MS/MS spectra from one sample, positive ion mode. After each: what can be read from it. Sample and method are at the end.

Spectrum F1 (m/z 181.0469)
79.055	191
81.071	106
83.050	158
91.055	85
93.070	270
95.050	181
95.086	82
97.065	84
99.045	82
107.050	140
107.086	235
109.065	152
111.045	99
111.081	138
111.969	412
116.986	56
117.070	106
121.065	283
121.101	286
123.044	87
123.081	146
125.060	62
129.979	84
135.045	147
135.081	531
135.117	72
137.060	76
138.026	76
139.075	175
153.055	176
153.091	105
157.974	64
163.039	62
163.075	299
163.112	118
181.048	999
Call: The ion is C7H10NaO4+. Possibly formed in the source. It comes off at 2.0 min.

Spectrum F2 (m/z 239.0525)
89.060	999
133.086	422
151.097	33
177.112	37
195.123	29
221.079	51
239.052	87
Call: Ion formula probably C7H7N6O4+. Possibly formed in the source. Some main peaks are unassigned, so the spectrum may be mixed. It comes off at 2.4 min.

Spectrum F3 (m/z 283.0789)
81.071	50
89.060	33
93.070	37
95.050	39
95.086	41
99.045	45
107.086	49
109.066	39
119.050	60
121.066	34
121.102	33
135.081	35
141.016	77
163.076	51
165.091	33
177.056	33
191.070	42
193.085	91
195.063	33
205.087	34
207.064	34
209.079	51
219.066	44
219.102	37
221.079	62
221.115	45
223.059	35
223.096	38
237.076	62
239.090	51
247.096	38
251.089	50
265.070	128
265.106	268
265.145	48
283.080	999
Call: Ion C11H16NaO7+, likely [M+Na]+ of C11H16O7; structure open. Estimated probability 0.92. It comes off at 2.6 min.
Peak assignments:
  283.080 = C11H16NaO7+ (precursor)
  265.070 = C11H14NaO6+ (loss of H2O)
  239.090 = C10H16NaO5+ (loss of CO2)
  221.079 = C10H14NaO4+ (loss of CH2O3)
  209.079 = C9H14NaO4+ (loss of C2H2O3)
  207.064 = C9H12NaO4+ (loss of C2H4O3)
  195.063 = C8H12NaO4+ (loss of C3H4O3)
  193.085 = C9H14NaO3+ (loss of C2H2O4)
  191.070 = C11H11O3+ (loss of H5NaO4)
  177.056 = C10H9O3+
  165.091 = C10H13O2+
  163.076 = C10H11O2+
  141.016 = C4H6NaO4+
  135.081 = C9H11O+
  121.102 = C9H13+
  121.066 = C8H9O+
  119.050 = C8H7O+
  109.066 = C7H9O+
  107.086 = C8H11+
  99.045 = C5H7O2+
  95.086 = C7H11+
  95.050 = C6H7O+
  93.070 = C7H9+
  89.060 = C4H9O2+
  81.071 = C6H9+

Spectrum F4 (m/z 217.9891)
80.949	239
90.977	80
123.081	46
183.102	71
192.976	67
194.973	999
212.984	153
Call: Reads as inorganic or metal-containing ion. Estimated probability 0.80. It comes off at 0.6 min.

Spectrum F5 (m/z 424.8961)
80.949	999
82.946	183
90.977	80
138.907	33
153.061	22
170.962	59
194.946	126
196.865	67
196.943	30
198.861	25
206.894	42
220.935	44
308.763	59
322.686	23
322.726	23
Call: Reads as inorganic or metal-containing ion. Estimated probability 0.80. It comes off at 0.6 min.

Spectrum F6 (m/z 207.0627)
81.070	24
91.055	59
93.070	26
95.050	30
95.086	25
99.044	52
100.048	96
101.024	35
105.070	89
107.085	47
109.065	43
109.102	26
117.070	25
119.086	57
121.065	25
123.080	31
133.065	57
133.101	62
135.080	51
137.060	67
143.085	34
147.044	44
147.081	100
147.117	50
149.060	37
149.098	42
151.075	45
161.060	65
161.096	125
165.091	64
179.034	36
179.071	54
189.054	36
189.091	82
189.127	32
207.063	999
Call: The ion is C9H12NaO4+. Another ion of the same compound would help confirm this. It comes off at 2.7 min.

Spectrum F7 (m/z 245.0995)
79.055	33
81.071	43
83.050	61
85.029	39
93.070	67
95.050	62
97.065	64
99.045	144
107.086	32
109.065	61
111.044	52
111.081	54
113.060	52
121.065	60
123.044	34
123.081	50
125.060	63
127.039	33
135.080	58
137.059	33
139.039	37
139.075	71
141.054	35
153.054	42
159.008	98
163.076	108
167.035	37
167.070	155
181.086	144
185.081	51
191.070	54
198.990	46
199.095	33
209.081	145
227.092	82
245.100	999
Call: Ion C9H18NaO6+, likely [M+Na]+ of C9H18O6; structure open. Another ion of the same compound would help confirm this. Estimated probability 0.73. It comes off at 2.7 min.
Peak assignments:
  245.100 = C9H18NaO6+ (precursor)
  199.095 = C8H16NaO4+ (loss of CH2O2)
  185.081 = C9H13O4+ (loss of H5NaO2)
  167.070 = C9H11O3+ (loss of H7NaO3)
  153.054 = C8H9O3+ (loss of CH9NaO3)
  141.054 = C7H9O3+
  139.075 = C8H11O2+
  139.039 = C7H7O3+
  137.059 = C8H9O2+
  127.039 = C6H7O3+
  125.060 = C7H9O2+
  123.081 = C8H11O+
  123.044 = C7H7O2+
  121.065 = C8H9O+
  113.060 = C6H9O2+
  111.081 = C7H11O+
  111.044 = C6H7O2+
  109.065 = C7H9O+
  107.086 = C8H11+
  99.045 = C5H7O2+
  97.065 = C6H9O+
  95.050 = C6H7O+
  93.070 = C7H9+
  85.029 = C4H5O2+
  83.050 = C5H7O+
  81.071 = C6H9+
  79.055 = C6H7+

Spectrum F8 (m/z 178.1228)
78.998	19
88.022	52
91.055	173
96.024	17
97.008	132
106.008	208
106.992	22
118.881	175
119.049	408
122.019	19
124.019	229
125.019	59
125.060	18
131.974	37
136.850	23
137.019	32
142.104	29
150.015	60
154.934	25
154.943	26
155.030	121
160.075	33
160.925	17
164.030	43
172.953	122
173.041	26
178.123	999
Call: Ion formula probably C11H16NO+. It comes off at 0.7 min.

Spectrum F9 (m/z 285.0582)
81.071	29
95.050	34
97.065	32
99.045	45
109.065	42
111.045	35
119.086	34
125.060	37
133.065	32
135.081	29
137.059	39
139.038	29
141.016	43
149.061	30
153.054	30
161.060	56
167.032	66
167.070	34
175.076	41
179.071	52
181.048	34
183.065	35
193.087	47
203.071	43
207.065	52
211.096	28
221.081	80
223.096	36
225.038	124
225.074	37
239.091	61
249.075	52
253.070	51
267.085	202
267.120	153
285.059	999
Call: Ion formula probably C10H14NaO8+. It comes off at 2.6 min.

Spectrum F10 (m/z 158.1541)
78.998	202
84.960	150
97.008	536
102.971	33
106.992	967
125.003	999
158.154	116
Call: Ion formula probably C9H20NO+. This spectrum alone may not be enough to confirm it. Some main peaks are unassigned, so the spectrum may be mixed. It comes off at 0.7 min.

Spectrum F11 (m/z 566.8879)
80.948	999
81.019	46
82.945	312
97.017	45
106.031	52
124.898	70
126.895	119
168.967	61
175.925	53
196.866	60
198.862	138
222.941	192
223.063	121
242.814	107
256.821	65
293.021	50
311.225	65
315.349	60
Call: Reads as inorganic or metal-containing ion. Estimated probability 0.80. It comes off at 0.6 min.

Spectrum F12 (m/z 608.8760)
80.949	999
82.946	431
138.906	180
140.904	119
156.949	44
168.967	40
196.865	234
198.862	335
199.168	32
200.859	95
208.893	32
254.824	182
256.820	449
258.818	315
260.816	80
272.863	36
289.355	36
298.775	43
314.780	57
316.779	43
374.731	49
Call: Reads as inorganic or metal-containing ion. Estimated probability 0.80. It comes off at 0.6 min.

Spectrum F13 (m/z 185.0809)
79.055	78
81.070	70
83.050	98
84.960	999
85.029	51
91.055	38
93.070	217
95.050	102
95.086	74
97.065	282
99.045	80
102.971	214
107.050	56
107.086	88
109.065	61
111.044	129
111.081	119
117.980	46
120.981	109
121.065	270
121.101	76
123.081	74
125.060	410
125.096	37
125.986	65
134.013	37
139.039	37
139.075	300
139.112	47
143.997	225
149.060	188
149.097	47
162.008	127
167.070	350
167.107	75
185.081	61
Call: Ion C9H13O4+, likely [M+H]+ of C9H12O4; structure open. Estimated probability 0.78. It comes off at 2.3 min.
Peak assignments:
  185.081 = C9H13O4+ (precursor)
  167.070 = C9H11O3+ (loss of H2O)
  149.060 = C9H9O2+ (loss of 2 H2O)
  139.075 = C8H11O2+ (loss of CH2O2)
  125.060 = C7H9O2+ (loss of C2H4O2)
  123.081 = C8H11O+ (loss of CH2O3)
  121.065 = C8H9O+ (loss of CH2O2 + H2O)
  111.081 = C7H11O+ (loss of C2H2O3)
  111.044 = C6H7O2+ (loss of C3H6O2)
  109.065 = C7H9O+ (loss of C2H4O3)
  107.086 = C8H11+ (loss of CH2O4)
  107.050 = C7H7O+ (loss of C2H6O3)
  99.045 = C5H7O2+ (loss of C4H6O2)
  97.065 = C6H9O+ (loss of C3H4O3)
  95.086 = C7H11+ (loss of C2H2O4)
  95.050 = C6H7O+ (loss of C3H6O3)
  93.070 = C7H9+ (loss of C2H4O4)
  85.029 = C4H5O2+
  83.050 = C5H7O+
  81.070 = C6H9+
  79.055 = C6H7+

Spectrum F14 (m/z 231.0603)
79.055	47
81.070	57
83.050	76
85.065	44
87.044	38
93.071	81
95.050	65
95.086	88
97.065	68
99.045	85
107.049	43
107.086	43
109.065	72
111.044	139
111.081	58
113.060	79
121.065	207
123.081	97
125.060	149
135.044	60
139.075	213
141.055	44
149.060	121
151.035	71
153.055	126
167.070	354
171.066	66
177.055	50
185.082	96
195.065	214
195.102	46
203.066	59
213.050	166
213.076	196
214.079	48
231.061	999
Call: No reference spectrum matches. No formula scored well. Precursor loses H2O to 213.050, CO to 203.066. Fragments with one fitting formula: 99.045 C5H7O2+, 87.044 C4H7O2+, 79.055 C6H7+. It comes off at 2.8 min.

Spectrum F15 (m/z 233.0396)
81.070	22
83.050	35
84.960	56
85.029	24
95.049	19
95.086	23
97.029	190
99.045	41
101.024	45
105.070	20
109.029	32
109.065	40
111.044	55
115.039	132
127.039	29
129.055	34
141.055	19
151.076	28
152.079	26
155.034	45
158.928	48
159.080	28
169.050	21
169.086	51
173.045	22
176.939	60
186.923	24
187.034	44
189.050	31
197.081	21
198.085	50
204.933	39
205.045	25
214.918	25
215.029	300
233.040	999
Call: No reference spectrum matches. Tentative formulas, best first: C9H14O3PS+ (score 0.21, explains 68%). Precursor loses H2O to 215.029, CO2 to 189.050, CH2O2 to 187.034. Fragments with one fitting formula: 101.024 C4H5O3+. It comes off at 2.3 min.

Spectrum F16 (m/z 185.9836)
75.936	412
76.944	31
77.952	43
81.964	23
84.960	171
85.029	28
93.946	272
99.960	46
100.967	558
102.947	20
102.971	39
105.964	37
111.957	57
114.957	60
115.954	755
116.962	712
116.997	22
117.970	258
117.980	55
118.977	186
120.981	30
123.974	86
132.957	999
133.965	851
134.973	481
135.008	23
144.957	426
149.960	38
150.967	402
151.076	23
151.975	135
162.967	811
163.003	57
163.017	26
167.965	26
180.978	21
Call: Reads as inorganic or metal-containing ion. Estimated probability 0.80. It comes off at 0.6 min.

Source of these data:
Study organism: Lingulodinium
Acquired on: Q Exactive
This injection: setting: coastal pier, red tide bloom; method: positive mode; material: sea spray aerosol (PPL extracted)
Dataset: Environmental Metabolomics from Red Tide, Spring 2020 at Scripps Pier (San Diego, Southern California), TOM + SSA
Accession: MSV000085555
